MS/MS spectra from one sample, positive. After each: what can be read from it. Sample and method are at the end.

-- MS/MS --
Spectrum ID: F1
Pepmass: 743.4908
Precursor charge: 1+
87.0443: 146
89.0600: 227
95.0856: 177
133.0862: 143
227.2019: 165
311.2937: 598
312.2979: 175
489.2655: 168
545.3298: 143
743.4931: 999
By mass alone: 95.0856 C7H11+, 89.0600 C4H9O2+, 87.0443 C4H7O2+. Commonly read as 89.0600 (polyethylene glycol unit), though other structures fit. Formula: undetermined. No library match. Retention 9.2 min.

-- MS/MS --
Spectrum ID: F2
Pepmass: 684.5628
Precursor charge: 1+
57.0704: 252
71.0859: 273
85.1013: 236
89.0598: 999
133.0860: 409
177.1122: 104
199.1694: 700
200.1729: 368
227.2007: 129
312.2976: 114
C36H78NO10+; most likely C36H74O10 as [M+NH4]+. No structure assigned. Class: Organooxygen compounds. Retention 9.2 min.
Candidates for C36H74O10 [M+NH4]+, with the chance of each: CCCCCCCCCCCCCCCCCCOCCOCCOCCOCCOCCOCCOCCOCCOCCO: 26% | not listed: 74%
Annotated peaks: 57.0704 C4H9+ | 71.0859 C5H11+ | 85.1013 C6H13+ | 199.1694 C12H23O2+ | 227.2007 C14H27O2+

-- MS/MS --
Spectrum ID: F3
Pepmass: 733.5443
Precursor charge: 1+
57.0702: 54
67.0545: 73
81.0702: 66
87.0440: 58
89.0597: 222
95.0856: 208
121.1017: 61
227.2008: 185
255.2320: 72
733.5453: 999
Formula candidates: C40H77O11+, score 0.70. If right, neutral C40H76O11, [M+H]+. If C40H77O11+: peaks explained: 255.2320 C16H31O2+, 227.2008 C14H27O2+, 121.1017 C9H13+, 95.0856 C7H11+, 87.0440 C4H7O2+, 81.0702 C6H9+, 67.0545 C5H7+, 57.0702 C4H9+. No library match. Retention 9.1 min.

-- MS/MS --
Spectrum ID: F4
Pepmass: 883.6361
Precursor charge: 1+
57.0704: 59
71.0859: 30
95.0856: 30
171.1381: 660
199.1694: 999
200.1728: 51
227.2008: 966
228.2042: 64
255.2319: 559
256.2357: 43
Best ion formula, uncertain: C46H91O15+. This ion alone may not settle the call. Retention 9.1 min.
Annotated peaks: 57.0704 C4H9+ | 171.1381 C10H19O2+ | 199.1694 C12H23O2+ | 227.2008 C14H27O2+ | 255.2319 C16H31O2+

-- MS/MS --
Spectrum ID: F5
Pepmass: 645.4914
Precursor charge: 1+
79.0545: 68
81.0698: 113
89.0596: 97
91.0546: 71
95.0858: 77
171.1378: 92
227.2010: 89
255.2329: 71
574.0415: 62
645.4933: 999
Tentatively CCCCCCCCCCCCCOCC(C)OCC(C)OCC(C)OCC(C)OCC(C)OCCOCCOCCO or a related isomer (C34H70O9, [M+Na]+). Class: Organooxygen compounds. This ion alone may not settle the call. Retention 9.2 min.
Annotated peaks: 79.0545 C6H7+ | 81.0698 C6H9+ | 91.0546 C7H7+ | 95.0858 C7H11+ | 171.1378 C10H19O2+ | 227.2010 C14H27O2+ | 255.2329 C16H31O2+ | 645.4933 precursor

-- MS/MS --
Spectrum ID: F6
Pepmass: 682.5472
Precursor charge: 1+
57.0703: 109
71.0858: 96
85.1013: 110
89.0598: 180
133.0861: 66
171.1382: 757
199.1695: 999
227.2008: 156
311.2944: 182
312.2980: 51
Best ion formula, uncertain: C36H76NO10+. A better scan would help confirm this. Retention 9.2 min.
Candidates for C36H72O10 [M+NH4]+, with the chance of each: CCCCCCCCCCCCCCCCCCCC(=O)OCCOCCOCCOCCOCCOCCOCCOCCO (in silico): 9% | CCCCCCCCC=CCCCCCCCCOCCOCCOCCOCCOCCOCCOCCOCCOCCO: 3% | not listed: 88%
Annotated peaks: 57.0703 C4H9+ | 71.0858 C5H11+ | 85.1013 C6H13+ | 171.1382 C10H19O2+ | 199.1695 C12H23O2+ | 227.2008 C14H27O2+ | 311.2944 C20H39O2+

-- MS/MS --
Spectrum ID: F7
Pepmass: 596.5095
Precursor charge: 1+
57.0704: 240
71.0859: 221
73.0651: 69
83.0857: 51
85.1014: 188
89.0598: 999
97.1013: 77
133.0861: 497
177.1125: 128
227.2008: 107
Tentatively CCCCCCCCCCCCCCCCCCOCCOCCOCCOCCOCCOCCOCCO or a related isomer (C32H66O8, [M+NH4]+). Class: Organooxygen compounds. Retention 9.2 min.
Candidates for C32H66O8 [M+NH4]+, with the chance of each: CCCCCCCCCCCCCCCCCCOCCOCCOCCOCCOCCOCCOCCO: 51% | not listed: 49%
Annotated peaks: 57.0704 C4H9+ | 71.0859 C5H11+ | 73.0651 C4H9O+ | 83.0857 C6H11+ | 85.1014 C6H13+ | 97.1013 C7H13+ | 227.2008 C14H27O2+

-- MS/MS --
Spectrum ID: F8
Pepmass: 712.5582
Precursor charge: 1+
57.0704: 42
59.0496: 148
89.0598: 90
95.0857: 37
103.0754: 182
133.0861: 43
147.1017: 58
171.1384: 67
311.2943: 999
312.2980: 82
Tentatively CCCCCCCCCCCCCCCCCC(=O)OCCOCCOCCOCCOCCOCCOCCOCCOCCOC or a related isomer (C37H74O11, [M+NH4]+). Class: Fatty Acyls. Retention 9.2 min.
Candidates for C37H74O11 [M+NH4]+, with the chance of each: CCCCCCCCCCCCCCCCCC(=O)OCCOCCOCCOCCOCCOCCOCCOCCOCCOC: 63% | not listed: 37%
Annotated peaks: 57.0704 C4H9+ | 59.0496 C3H7O+ | 103.0754 C5H11O2+ | 147.1017 C7H15O3+ | 171.1384 C10H19O2+ | 311.2943 C20H39O2+

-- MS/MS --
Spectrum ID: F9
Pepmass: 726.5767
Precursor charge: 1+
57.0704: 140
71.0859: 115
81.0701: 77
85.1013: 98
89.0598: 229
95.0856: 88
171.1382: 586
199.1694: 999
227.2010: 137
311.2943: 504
By mass alone: 171.1382 C10H19O2+, 95.0856 C7H11+, 89.0598 C4H9O2+, 85.1013 C6H13+, 81.0701 C6H9+, 71.0859 C5H11+, 57.0704 C4H9+. Commonly read as 89.0598 (polyethylene glycol unit), though other structures fit. Formula candidates: C42H81NO6P+, score 0.18. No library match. Retention 9.2 min.

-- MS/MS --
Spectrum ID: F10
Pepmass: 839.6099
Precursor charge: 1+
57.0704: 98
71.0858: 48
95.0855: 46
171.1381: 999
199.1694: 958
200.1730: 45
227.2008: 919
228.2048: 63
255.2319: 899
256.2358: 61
Best ion formula, uncertain: C44H87O14+. This ion alone may not settle the call. Retention 9.2 min.
Annotated peaks: 57.0704 C4H9+ | 71.0858 C5H11+ | 95.0855 C7H11+ | 171.1381 C10H19O2+ | 199.1694 C12H23O2+ | 227.2008 C14H27O2+ | 255.2319 C16H31O2+

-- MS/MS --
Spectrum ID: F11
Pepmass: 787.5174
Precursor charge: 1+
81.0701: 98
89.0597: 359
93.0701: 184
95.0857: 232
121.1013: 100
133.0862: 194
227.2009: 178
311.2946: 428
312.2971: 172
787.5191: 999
By mass alone: 121.1013 C9H13+, 95.0857 C7H11+, 93.0701 C7H9+, 89.0597 C4H9O2+, 81.0701 C6H9+. Commonly read as 89.0597 (polyethylene glycol unit), though other structures fit. Formula: undetermined. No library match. Retention 9.2 min.

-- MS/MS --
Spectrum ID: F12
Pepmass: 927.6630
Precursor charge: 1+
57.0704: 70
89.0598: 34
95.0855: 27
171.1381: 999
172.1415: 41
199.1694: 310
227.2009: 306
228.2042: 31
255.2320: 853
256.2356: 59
Best ion formula, uncertain: C48H95O16+. This ion alone may not settle the call. Retention 9.1 min.
Annotated peaks: 57.0704 C4H9+ | 171.1381 C10H19O2+ | 199.1694 C12H23O2+ | 227.2009 C14H27O2+ | 255.2320 C16H31O2+

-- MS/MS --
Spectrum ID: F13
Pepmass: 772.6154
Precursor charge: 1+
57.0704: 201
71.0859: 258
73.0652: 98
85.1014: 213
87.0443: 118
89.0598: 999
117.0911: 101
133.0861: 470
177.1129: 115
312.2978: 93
Tentatively CCCCCCCCCCCCCCCCCCOCCOCCOCCOCCOCCOCCOCCOCCOCCOCCOCCO or a related isomer (C40H82O12, [M+NH4]+). Class: Organooxygen compounds. Retention 9.1 min.
Candidates for C40H82O12 [M+NH4]+, with the chance of each: CCCCCCCCCCCCCCCCCCOCCOCCOCCOCCOCCOCCOCCOCCOCCOCCOCCO: 56% | not listed: 44%
Annotated peaks: 57.0704 C4H9+ | 71.0859 C5H11+ | 73.0652 C4H9O+ | 85.1014 C6H13+ | 87.0443 C4H7O2+ | 89.0598 C4H9O2+ | 117.0911 C6H13O2+ | 177.1129 C8H17O4+

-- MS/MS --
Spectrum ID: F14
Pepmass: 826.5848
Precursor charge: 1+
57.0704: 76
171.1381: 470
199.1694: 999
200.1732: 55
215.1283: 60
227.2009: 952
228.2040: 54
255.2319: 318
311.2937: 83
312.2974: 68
By mass alone: 171.1381 C10H19O2+, 57.0704 C4H9+. Formula: undetermined. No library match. Retention 9.1 min.

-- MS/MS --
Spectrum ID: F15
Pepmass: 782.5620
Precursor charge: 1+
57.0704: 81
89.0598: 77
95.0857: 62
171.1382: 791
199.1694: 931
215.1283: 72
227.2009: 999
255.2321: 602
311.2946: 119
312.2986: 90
By mass alone: 171.1382 C10H19O2+, 95.0857 C7H11+, 89.0598 C4H9O2+, 57.0704 C4H9+. Formula: undetermined. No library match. Retention 9.2 min.

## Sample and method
Organism: Homo sapiens
Mass spectrometer: Q Exactive
Swab type: S1
Extract: 90% methanol
Material: feces
Method: C18 RP-UHPLC Q Exactive positive
Title: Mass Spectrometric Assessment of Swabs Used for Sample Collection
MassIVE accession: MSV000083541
